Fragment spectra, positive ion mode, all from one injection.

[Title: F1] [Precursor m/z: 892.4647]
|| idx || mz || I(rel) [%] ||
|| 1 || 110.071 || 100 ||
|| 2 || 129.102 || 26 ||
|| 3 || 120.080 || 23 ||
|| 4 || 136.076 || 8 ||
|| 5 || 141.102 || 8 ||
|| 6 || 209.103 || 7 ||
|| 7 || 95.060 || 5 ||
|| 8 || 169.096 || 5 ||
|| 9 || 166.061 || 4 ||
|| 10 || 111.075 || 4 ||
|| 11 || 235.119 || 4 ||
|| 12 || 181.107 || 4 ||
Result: By mass alone: 141.102 C7H13N2O+, 136.076 C8H10NO+, 129.102 C6H13N2O+, 120.080 C8H10N+, 110.071 C5H8N3+, 95.060 C5H7N2+. Often a marker: 120.080 (phenylalanine immonium), 110.071 (histidine immonium); isomers are possible. No confident formula. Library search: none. The spectrum may be mixed. Retention time: 15.6 min. Collision energy 50.

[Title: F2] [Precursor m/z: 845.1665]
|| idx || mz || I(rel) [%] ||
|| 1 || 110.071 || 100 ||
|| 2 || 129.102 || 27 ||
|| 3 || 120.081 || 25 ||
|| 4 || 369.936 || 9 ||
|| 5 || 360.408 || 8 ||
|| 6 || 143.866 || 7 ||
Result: By mass alone: 129.102 C6H13N2O+, 120.081 C8H10N+, 110.071 C5H8N3+. Often a marker: 120.081 (phenylalanine immonium), 110.071 (histidine immonium); isomers are possible. No confident formula. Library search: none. The spectrum may be mixed. Retention time: 15.7 min. Collision energy 50.

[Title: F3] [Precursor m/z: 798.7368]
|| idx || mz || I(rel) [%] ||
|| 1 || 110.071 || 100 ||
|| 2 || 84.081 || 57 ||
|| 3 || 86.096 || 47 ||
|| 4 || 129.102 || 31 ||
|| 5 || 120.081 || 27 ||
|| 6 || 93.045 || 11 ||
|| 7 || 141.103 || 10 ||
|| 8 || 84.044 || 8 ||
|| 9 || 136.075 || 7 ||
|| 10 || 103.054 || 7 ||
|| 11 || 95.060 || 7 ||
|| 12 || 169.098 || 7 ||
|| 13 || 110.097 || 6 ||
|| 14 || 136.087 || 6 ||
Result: By mass alone: 136.087 C7H10N3+, 136.075 C8H10NO+, 129.102 C6H13N2O+, 120.081 C8H10N+, 110.071 C5H8N3+, 103.054 C8H7+, 95.060 C5H7N2+, 93.045 C5H5N2+, 86.096 C5H12N+, 84.081 C5H10N+, 84.044 C4H6NO+. Often a marker: 120.081 (phenylalanine immonium), 110.071 (histidine immonium), 86.096 (leucine or isoleucine immonium); isomers are possible. No confident formula. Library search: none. The spectrum may be mixed. Retention time: 15.7 min. Collision energy 50.

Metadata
MS platform: Thermo Orbitrap Exploris 240
Run type: pooled QC
Run details: material: Red blood cells; chromatography: HILIC; Atlantis Premier BEH Z-HILIC (100 x 2.1mm, 1.7um)
Dataset: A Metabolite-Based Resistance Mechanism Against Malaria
